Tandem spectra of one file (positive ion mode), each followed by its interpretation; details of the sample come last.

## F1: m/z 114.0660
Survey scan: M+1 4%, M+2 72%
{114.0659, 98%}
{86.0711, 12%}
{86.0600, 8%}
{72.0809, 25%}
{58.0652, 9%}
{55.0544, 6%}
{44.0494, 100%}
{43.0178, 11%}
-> Mass differences fit CO to 86.0711. [M+H]+ of C4H7N3O, probably Creatinine, CN1CC(=O)NC1=N. Likely class: Carboxylic acids and derivatives. (p = 0.87). RT = 8.7 min Energy setting: 50.
Ranked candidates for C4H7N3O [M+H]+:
- Creatinine, CN1CC(=O)NC1=N 87%
- something else 13%

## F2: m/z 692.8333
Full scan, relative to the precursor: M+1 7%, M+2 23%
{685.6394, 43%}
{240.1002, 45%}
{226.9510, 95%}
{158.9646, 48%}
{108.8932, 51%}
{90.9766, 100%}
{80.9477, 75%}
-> Likely inorganic or metal-containing ion. (p = 0.80). RT = 8.7 min Energy setting: 50.

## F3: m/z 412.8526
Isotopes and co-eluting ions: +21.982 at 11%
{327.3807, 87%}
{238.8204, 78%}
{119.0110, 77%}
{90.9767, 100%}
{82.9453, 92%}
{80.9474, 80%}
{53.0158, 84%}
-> Likely inorganic or metal-containing ion. This scan alone may not settle the call. (p = 0.78). RT = 8.7 min Energy setting: 50.

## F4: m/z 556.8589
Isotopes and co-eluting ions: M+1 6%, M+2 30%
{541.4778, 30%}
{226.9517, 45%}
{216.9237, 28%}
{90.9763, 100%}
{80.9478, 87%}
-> Likely inorganic or metal-containing ion. (p = 0.80). RT = 8.7 min Energy setting: 50.

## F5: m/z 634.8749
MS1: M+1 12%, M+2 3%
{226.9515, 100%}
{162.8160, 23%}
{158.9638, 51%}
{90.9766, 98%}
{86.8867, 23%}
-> Likely inorganic or metal-containing ion. (p = 0.65). RT = 8.7 min Energy setting: 50.

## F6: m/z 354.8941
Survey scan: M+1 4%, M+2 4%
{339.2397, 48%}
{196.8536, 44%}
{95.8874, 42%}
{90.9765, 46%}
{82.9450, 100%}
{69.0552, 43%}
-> Likely inorganic or metal-containing ion. (p = 0.65). RT = 8.7 min Energy setting: 50.

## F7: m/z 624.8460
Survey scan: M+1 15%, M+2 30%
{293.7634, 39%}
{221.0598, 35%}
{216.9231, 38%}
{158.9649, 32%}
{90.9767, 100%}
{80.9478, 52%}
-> Likely inorganic or metal-containing ion. (p = 0.80). RT = 8.7 min Energy setting: 50.

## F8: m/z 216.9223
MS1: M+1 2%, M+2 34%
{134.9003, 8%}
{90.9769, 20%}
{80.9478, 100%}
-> Reads as salt cluster ion (C2H2O4ClNa4+). This scan alone may not settle the call. (p = 0.95). RT = 8.7 min Energy setting: 50.

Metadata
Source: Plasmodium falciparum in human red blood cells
Instrument: Thermo Orbitrap Exploris 240
Material: red blood cells
Strain: PfD7-GFP
Health: infected
Time: 8 h
Dose: 41 µM
Sample: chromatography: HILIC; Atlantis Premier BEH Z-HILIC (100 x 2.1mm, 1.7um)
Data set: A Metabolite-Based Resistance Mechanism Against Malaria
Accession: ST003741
